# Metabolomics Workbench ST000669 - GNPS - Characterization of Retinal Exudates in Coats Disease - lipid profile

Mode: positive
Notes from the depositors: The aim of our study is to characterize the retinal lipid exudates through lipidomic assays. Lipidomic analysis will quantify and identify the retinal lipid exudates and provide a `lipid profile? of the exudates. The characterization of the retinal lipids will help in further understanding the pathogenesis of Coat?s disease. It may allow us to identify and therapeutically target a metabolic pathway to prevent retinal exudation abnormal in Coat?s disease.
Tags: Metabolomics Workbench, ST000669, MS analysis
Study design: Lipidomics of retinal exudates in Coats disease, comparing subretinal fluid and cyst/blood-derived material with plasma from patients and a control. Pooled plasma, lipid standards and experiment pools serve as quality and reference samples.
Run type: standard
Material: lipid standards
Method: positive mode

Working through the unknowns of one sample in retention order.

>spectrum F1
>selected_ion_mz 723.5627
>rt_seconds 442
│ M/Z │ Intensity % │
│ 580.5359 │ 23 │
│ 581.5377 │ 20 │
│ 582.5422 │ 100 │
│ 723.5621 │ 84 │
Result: Precursor loses C2H8NO4P to 582.5422. Tentative formulas, best first: C38H80N2O8P+, score 0.13. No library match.

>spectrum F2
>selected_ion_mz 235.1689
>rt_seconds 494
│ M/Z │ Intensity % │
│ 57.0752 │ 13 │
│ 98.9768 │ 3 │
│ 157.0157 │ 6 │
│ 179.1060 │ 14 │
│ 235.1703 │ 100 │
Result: Ion C15H23O2+, likely [M+H]+ of C15H22O2; structure open.

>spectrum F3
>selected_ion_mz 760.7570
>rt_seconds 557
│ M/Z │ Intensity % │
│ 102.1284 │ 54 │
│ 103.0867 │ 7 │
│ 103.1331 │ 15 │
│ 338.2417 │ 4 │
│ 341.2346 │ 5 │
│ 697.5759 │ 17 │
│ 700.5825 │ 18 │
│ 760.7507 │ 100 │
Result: Low-mass fragments fit 103.0867 C4H11N2O+, 102.1284 C6H16N+. No confident formula. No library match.

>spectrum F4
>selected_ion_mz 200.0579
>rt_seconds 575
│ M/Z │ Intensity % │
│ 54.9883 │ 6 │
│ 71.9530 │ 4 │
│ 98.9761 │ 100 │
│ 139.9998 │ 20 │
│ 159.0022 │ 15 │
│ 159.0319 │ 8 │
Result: Probably not a sample metabolite as such: calcium adduct ion, CaC7H14NO3+.

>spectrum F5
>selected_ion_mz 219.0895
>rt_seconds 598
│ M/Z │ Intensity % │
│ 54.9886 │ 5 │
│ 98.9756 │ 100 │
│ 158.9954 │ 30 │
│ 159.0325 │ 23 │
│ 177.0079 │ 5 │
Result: Likely metal adduct ion.

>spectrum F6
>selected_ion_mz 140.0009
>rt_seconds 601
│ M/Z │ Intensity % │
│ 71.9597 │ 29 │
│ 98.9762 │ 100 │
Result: Likely inorganic or metal-containing ion.

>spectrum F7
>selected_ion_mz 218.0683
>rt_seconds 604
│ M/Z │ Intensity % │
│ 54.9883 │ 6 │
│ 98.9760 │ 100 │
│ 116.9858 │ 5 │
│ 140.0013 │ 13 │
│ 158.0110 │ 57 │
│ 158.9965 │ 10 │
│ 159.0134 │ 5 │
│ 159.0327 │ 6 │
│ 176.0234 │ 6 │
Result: Probably not a sample metabolite as such: calcium adduct ion, CaC5H17NO4Na+.

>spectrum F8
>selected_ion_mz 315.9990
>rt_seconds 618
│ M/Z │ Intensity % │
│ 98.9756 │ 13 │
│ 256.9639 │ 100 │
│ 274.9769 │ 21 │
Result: Likely inorganic or metal-containing ion.

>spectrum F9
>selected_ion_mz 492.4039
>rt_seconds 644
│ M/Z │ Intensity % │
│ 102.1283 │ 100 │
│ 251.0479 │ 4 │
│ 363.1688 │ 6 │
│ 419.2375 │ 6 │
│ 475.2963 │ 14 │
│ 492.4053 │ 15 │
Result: Low-mass fragments fit 102.1283 C6H16N+. Tentative formulas, best first: C30H54NO4+, score 0.48. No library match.

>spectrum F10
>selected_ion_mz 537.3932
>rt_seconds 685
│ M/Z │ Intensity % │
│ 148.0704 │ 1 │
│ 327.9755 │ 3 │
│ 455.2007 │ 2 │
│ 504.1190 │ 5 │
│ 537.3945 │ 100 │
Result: Tentative composition C35H53O4+.

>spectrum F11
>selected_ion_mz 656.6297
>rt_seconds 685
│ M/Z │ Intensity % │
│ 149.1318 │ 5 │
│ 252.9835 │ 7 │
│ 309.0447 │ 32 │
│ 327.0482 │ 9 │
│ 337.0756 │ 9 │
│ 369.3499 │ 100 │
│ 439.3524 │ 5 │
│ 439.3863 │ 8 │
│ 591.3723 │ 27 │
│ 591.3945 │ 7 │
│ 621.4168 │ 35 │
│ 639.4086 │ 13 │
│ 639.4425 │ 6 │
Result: Tentative composition C44H82NO2+. A better scan would help confirm this.

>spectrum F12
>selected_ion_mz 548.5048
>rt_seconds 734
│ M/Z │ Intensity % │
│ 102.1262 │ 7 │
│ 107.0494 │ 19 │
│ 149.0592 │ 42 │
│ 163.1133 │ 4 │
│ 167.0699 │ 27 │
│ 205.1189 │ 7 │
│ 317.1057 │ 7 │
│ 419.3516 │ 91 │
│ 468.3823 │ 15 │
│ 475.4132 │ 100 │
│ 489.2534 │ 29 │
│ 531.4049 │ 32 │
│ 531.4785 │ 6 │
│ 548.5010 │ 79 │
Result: Likely Irganox 1076, CCCCCCCCCCCCCCCCCCOC(=O)CCc1cc(C(C)(C)C)c(O)c(C(C)(C)C)c1 or a close isomer (C35H62O3, [M+NH4]+). Class: Fatty Acyls.
Fragment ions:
107.0494 C7H7O+
149.0592 C9H9O2+
167.0699 C9H11O3+
419.3516 C27H47O3+
475.4132 C31H55O3+ (loss of C4H11N)
531.4785 C35H63O3+ (loss of NH3)
548.5010 precursor
Candidates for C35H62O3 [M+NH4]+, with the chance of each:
Irganox 1076, CCCCCCCCCCCCCCCCCCOC(=O)CCc1cc(C(C)(C)C)c(O)c(C(C)(C)C)c1 0.38
octadecyl 3-(2,3-ditert-butyl-4-hydroxyphenyl)propanoate, CCCCCCCCCCCCCCCCCCOC(=O)CCc1ccc(O)c(C(C)(C)C)c1C(C)(C)C 0.03
something else 0.59

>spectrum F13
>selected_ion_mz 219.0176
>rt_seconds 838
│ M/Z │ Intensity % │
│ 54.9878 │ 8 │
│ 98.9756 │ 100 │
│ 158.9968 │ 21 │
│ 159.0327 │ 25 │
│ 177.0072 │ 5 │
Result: Likely metal adduct ion.

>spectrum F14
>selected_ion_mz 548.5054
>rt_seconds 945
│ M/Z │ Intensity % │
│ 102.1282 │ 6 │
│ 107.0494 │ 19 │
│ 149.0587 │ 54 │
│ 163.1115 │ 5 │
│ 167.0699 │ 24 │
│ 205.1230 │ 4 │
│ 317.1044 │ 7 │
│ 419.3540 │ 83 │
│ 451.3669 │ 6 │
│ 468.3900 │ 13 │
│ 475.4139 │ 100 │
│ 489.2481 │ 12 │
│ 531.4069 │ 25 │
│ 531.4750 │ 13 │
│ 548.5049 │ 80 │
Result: Likely Irganox 1076, CCCCCCCCCCCCCCCCCCOC(=O)CCc1cc(C(C)(C)C)c(O)c(C(C)(C)C)c1 or a close isomer (C35H62O3, [M+NH4]+). Class: Fatty Acyls.
Fragment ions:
107.0494 C7H7O+
149.0587 C9H9O2+
163.1115 C11H15O+
167.0699 C9H11O3+
205.1230 C13H17O2+
419.3540 C27H47O3+
475.4139 C31H55O3+ (loss of C4H11N)
531.4750 C35H63O3+ (loss of NH3)
548.5049 precursor
Candidates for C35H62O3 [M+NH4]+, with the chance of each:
Irganox 1076, CCCCCCCCCCCCCCCCCCOC(=O)CCc1cc(C(C)(C)C)c(O)c(C(C)(C)C)c1 0.38
octadecyl 3-(2,3-ditert-butyl-4-hydroxyphenyl)propanoate, CCCCCCCCCCCCCCCCCCOC(=O)CCc1ccc(O)c(C(C)(C)C)c1C(C)(C)C 0.03
something else 0.59

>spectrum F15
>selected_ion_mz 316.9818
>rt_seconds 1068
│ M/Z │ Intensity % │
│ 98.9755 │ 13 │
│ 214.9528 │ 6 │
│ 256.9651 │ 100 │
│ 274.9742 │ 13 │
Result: Likely inorganic or metal-containing ion.
